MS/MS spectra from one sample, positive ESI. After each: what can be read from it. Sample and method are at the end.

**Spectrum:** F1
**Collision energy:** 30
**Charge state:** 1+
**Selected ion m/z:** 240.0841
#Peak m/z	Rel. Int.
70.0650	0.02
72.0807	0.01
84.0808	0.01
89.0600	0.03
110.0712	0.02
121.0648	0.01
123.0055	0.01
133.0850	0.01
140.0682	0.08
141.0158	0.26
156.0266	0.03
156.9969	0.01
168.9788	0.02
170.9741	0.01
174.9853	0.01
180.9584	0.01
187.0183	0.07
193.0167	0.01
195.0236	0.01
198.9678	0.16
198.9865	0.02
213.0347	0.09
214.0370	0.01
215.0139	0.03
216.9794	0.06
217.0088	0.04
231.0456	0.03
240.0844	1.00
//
C9H15NNaO5+; most likely C9H15NO5 as [M+Na]+. No structure assigned. RT = 70 s

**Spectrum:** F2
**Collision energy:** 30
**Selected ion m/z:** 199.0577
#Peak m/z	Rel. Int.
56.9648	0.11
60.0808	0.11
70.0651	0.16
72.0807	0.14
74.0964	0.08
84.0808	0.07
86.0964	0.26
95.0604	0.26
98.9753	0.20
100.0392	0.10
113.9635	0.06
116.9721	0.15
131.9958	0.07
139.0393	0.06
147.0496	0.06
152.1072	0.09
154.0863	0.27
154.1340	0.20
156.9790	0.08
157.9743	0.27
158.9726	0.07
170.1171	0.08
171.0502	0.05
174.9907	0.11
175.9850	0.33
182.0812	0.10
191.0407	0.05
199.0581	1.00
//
Low-mass fragments fit 95.0604 C5H7N2+. The spectrum may be mixed. RT = 47 s

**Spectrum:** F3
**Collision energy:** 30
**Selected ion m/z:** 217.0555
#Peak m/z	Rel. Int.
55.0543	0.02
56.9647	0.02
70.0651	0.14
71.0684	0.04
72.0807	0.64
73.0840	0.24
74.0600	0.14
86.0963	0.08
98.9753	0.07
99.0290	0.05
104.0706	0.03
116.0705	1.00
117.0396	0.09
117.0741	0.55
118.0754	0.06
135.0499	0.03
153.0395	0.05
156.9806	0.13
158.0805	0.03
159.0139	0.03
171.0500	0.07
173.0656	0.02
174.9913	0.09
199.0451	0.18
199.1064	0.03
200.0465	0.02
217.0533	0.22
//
Not annotated. The spectrum may be mixed. RT = 30 s

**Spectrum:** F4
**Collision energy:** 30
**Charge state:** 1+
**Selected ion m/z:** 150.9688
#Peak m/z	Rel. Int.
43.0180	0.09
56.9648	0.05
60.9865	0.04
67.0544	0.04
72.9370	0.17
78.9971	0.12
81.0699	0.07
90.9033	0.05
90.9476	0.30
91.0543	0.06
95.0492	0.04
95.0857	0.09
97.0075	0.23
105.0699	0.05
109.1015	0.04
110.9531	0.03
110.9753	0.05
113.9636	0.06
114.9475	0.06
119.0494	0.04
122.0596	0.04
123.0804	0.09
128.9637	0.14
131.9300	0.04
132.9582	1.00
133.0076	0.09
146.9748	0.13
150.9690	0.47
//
Probably not a sample metabolite as such: iron adduct ion, FeC3H6NONa+. RT = 16 s

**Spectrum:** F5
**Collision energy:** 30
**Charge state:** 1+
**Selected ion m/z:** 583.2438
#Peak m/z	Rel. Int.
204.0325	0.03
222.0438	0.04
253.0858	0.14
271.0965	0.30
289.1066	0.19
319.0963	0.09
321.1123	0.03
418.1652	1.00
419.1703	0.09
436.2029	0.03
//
Best ion formula, uncertain: C34H35N2O7+. RT = 38 s.
Peak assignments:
- 418.1652 = C25H24NO5+
- 319.0963 = C20H15O4+
- 289.1066 = C16H17O5+
- 271.0965 = C16H15O4+
- 253.0858 = C16H13O3+
Chance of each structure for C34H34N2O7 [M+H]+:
- CCOC(=O)Cn1c(CNCC(=O)c2ccc(OC)cc2)c(C2=CCCc3c(OC)cccc32)c2ccc(C(=O)O)cc21, p=0.07
- CCOC(=O)Cn1c(CN(C)C(=O)c2ccc(OC)cc2)c(C2=CCCc3c(OC)cccc32)c2ccc(C(=O)O)cc21, p=0.04
- not listed, p=0.89

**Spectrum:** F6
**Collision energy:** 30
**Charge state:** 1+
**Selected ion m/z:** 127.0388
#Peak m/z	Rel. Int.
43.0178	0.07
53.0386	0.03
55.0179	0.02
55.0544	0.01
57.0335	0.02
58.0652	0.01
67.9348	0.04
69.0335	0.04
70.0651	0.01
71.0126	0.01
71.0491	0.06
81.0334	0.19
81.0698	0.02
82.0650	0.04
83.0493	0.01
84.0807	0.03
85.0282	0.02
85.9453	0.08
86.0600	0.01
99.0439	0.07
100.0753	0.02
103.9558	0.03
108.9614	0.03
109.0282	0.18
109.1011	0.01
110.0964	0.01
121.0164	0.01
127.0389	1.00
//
Neutral losses: H2O to 109.0282, CO to 99.0439, CH2O2 to 81.0334, C2H2O3 to 53.0386. Low-mass fragments fit 109.0282 C6H5O2+, 99.0439 C5H7O2+, 85.0282 C4H5O2+, 83.0493 C5H7O+, 81.0334 C5H5O+, 71.0491 C4H7O+, 71.0126 C3H3O2+, 69.0335 C4H5O+, 57.0335 C3H5O+, 55.0179 C3H3O+, 53.0386 C4H5+, 43.0178 C2H3O+. RT = 6 s

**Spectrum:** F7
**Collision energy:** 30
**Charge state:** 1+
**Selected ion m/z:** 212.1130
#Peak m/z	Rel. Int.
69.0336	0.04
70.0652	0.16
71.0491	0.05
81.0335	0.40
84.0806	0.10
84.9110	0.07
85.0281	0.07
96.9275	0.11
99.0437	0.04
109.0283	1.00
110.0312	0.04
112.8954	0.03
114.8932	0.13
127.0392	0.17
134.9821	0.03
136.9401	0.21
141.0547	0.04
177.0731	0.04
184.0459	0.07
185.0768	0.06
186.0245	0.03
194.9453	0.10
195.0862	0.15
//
[M+NH4]+ of C7H14O6; a weak lead is Quebrachitol, COC1C(O)C(O)C(O)C(O)C1O or something close to it. RT = 23 s.
Peak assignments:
- 195.0862 = C7H15O6+ loss of NH3
- 141.0547 = C7H9O3+ loss of H9NO3
- 127.0392 = C6H7O3+ loss of CH11NO3
- 109.0283 = C6H5O2+
- 99.0437 = C5H7O2+
- 85.0281 = C4H5O2+
- 81.0335 = C5H5O+
- 71.0491 = C4H7O+
Chance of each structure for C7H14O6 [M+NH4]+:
- Quebrachitol, COC1C(O)C(O)C(O)C(O)C1O, p=0.64
- not listed, p=0.36

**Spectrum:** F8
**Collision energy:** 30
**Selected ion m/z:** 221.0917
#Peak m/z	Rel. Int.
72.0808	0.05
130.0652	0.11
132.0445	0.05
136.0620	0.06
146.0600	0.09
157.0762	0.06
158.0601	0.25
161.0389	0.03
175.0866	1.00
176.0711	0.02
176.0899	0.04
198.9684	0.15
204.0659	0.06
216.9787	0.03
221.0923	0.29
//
[M+H]+ of C11H12N2O3; best candidate, uncertain: Oxindolylalanine, NC(CC1C(=O)Nc2ccccc21)C(=O)O. RT = 62 s.
Peak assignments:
- 221.0923 = C11H13N2O3+ (precursor)
- 204.0659 = C11H10NO3+ loss of NH3
- 175.0866 = C10H11N2O+ loss of CH2O2
- 158.0601 = C10H8NO+ loss of CH5NO2
- 157.0762 = C10H9N2+ loss of CH2O2 + H2O
- 146.0600 = C9H8NO+ loss of C2H5NO2
- 132.0445 = C8H6NO+ loss of C3H7NO2
- 130.0652 = C9H8N+ loss of C2H5NO3
Chance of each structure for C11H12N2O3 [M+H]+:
- Oxindolylalanine, NC(CC1C(=O)Nc2ccccc21)C(=O)O, p=0.62
- O=C(O)C1CC2c3ccccc3NOC2N1, p=0.04
- 2-(3-amino-2-oxo-3,4-dihydro-1H-quinolin-4-yl)acetic acid, NC1C(=O)Nc2ccccc2C1CC(=O)O, p=0.04
- O=C(O)C1CC2(O)c3ccccc3NC2N1, p=0.03
- not listed, p=0.27

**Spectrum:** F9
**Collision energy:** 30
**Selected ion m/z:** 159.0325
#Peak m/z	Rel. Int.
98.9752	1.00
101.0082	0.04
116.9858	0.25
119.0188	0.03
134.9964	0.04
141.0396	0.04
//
Likely inorganic or metal-containing ion. The spectrum may be mixed. RT = 20 s

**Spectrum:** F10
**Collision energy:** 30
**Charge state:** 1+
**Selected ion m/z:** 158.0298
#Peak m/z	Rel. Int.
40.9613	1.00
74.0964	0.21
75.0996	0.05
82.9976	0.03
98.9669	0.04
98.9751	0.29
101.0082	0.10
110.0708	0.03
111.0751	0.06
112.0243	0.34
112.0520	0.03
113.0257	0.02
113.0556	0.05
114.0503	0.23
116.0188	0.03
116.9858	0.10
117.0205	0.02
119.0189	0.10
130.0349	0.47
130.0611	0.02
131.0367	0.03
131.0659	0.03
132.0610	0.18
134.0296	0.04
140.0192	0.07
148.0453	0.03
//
Neutral losses: CO to 130.0349, CH2O2 to 112.0243. The spectrum may be mixed. RT = 23 s

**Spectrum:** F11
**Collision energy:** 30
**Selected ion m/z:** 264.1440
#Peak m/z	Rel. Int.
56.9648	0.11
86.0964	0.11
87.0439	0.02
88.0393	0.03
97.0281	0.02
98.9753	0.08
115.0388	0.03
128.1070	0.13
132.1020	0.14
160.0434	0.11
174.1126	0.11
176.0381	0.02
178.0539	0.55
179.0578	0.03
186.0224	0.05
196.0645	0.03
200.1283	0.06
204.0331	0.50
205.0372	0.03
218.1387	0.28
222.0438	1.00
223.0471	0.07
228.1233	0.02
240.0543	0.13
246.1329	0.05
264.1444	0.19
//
Low-mass fragments fit 174.1126 C8H16NO3+, 132.1020 C6H14NO2+, 128.1070 C7H14NO+, 86.0964 C5H12N+. The spectrum may be mixed. RT = 34 s

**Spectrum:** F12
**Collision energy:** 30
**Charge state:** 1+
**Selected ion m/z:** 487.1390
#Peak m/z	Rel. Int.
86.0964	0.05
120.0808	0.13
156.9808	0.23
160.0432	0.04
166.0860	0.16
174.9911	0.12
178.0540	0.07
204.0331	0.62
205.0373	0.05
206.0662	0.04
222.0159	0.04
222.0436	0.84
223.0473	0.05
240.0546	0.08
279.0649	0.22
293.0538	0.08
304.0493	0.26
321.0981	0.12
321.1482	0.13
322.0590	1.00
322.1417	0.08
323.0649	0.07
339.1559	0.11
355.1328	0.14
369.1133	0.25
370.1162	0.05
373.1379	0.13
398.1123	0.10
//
Low-mass fragments fit 120.0808 C8H10N+, 86.0964 C5H12N+. RT = 34 s

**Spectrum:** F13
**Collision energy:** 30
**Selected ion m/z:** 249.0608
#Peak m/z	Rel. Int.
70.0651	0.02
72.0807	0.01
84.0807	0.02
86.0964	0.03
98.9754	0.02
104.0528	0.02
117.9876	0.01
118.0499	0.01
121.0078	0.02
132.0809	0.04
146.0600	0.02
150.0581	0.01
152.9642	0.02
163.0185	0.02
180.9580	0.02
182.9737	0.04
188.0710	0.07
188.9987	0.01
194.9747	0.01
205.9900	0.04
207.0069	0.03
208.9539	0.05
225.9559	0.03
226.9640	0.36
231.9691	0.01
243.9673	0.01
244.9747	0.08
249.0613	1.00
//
Low-mass fragments fit 70.0651 C4H8N+. RT = 64 s

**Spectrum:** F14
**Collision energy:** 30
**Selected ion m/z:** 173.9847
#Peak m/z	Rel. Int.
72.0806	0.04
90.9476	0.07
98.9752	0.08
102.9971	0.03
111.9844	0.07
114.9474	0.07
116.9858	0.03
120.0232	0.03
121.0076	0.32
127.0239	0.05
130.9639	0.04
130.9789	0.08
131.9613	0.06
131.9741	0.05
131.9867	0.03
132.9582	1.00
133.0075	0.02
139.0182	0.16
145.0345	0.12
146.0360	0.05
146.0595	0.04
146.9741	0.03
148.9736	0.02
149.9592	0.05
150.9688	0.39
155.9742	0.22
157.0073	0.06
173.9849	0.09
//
Likely inorganic or metal-containing ion. RT = 74 s

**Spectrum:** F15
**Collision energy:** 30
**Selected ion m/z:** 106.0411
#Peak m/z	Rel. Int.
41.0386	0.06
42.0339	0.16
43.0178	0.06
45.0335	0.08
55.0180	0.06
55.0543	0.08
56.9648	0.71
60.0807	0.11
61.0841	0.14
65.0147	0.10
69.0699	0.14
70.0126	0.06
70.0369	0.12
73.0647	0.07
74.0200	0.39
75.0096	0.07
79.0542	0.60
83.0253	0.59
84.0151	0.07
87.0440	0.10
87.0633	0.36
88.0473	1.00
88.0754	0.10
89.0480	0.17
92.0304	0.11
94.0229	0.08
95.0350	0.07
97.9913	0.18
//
Low-mass fragments fit 55.0543 C4H7+, 42.0339 C2H4N+, 41.0386 C3H5+. RT = 31 s

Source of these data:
Source: Medicago sativa (alfalfa silage)
Instrument: Thermo Orbitrap Exploris 120
Study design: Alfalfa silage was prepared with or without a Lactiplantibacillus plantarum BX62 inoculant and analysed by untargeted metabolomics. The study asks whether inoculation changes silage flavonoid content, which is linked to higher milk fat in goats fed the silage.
Sample metadata: method: positive mode; treatment: Lactiplantibacillus plantarum BX62 inoculation; material: alfalfa silage; sample source: BX62 Silage; factor: BX62 inoculation
Title: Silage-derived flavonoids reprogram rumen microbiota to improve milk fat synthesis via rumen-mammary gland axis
